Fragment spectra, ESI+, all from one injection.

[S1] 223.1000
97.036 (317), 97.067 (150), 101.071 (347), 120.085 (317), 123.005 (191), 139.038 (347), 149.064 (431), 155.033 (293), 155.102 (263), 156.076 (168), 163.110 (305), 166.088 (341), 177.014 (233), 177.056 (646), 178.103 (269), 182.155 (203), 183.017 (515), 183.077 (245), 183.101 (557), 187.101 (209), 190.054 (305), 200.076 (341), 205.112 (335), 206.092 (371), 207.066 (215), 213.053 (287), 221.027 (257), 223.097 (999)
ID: Best ion formula, uncertain: C12H15O4+. A better scan would help confirm this. Much of the strong signal is not assigned to this ion. It comes off at 1.1 min.

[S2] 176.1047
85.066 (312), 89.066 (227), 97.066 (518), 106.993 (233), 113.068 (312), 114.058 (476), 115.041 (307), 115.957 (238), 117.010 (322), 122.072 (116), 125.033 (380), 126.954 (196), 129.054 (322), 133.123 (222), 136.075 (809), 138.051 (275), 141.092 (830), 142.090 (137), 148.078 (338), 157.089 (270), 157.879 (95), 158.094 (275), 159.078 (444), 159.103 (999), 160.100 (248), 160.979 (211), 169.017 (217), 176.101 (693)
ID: Precursor loses NH3 to 159.078, H2O to 158.094, 3 H2O to 122.072. No formula scored well. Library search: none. It comes off at 1.1 min.

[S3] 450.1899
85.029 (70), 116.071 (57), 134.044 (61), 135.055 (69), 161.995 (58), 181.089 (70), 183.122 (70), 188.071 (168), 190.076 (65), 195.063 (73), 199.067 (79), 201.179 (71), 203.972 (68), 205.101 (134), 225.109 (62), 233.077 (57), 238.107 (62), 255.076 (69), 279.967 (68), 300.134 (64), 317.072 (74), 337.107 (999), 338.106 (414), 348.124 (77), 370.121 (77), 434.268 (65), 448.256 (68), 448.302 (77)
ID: By mass alone: 116.071 C5H10NO2+. Candidate ion formulas, none certain: C17H34NNaO9P+ 0.19. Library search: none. It comes off at 1.2 min.

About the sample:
Organism: Homo sapiens
Acquired on: maXis
Preparation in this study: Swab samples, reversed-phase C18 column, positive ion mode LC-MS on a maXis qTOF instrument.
Material: swab, ear
Method: C18 column, positive mode, maXis
Data set: Surferbiome Morocco
Tags: surferbiome, americangut
